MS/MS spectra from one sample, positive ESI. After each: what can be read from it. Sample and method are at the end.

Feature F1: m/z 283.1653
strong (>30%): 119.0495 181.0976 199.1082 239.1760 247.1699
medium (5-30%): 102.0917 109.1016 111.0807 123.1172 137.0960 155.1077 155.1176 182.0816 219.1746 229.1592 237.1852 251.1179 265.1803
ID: Losses from the precursor: CO2 to 239.1760. Small ions: 155.1077 C9H15O2+, 123.1172 C9H15+, 111.0807 C7H11O+, 109.1016 C8H13+, 102.0917 C5H12NO+. Tentative formulas, best first: C14H23N2O4+ (score 0.24, explains 73%). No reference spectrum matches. tR 7.0 min.

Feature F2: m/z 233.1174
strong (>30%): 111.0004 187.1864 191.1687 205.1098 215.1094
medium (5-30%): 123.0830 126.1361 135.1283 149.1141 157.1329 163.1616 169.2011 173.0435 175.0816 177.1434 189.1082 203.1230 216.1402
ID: Ion formula C14H17O3+; adduct and structure open. A better scan would help confirm this. Some main peaks are unassigned, so the spectrum may be mixed. tR 7.1 min.

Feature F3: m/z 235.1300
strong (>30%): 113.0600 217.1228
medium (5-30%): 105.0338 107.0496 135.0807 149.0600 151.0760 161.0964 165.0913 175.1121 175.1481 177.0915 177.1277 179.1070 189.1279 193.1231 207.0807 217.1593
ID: Small ions: 113.0600 C6H9O2+. No formula scored well. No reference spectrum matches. tR 7.1 min.

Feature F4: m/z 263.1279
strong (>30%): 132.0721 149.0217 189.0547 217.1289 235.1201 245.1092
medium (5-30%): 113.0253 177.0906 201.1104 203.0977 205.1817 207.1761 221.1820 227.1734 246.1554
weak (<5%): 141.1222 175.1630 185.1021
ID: Ion formula probably C15H19O4+. Some main peaks are unassigned, so the spectrum may be mixed. tR 7.2 min.

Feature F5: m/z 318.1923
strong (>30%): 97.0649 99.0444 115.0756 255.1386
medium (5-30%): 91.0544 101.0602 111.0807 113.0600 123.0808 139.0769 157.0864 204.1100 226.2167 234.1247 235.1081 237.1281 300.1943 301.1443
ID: Small ions: 157.0864 C8H13O3+, 123.0808 C8H11O+, 113.0600 C6H9O2+, 101.0602 C5H9O2+, 99.0444 C5H7O2+, 91.0544 C7H7+. Possible markers: 91.0544 (benzyl or tropylium). Tentative formulas, best first: C15H28NO6+ (score 0.09, explains 66%). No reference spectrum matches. tR 7.4 min.

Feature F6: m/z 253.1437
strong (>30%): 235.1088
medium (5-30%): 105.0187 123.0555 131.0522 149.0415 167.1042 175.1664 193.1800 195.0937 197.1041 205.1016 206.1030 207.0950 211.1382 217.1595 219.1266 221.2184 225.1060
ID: Ion formula C14H21O4+; adduct and structure open. A better scan would help confirm this. Some main peaks are unassigned, so the spectrum may be mixed. tR 7.5 min.

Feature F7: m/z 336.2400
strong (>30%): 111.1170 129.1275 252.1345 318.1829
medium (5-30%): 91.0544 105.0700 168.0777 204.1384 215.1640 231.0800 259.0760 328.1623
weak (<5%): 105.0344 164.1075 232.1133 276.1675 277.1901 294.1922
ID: Small ions: 111.1170 C8H15+, 105.0700 C8H9+, 91.0544 C7H7+. Possible markers: 91.0544 (benzyl or tropylium). No formula scored well. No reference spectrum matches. tR 7.6 min.

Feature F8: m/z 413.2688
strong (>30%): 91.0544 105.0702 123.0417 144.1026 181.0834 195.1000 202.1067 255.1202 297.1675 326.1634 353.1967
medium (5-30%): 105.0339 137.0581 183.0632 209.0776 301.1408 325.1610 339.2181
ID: Ion formula probably C26H37O4+. tR 7.6 min.

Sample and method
Sample origin: Homo sapiens
Mass spectrometer: LTQ Orbitrap Velos
Preparation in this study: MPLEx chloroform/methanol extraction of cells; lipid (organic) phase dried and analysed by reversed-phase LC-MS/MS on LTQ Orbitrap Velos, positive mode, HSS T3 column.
This injection: treatment: mock infection; method: lipidomics, positive mode, LC-MS/MS, LTQ Orbitrap Velos; material: primary human airway epithelial cells; time: 0 h; extract: MPLEx chloroform/methanol, lipid phase
Dataset: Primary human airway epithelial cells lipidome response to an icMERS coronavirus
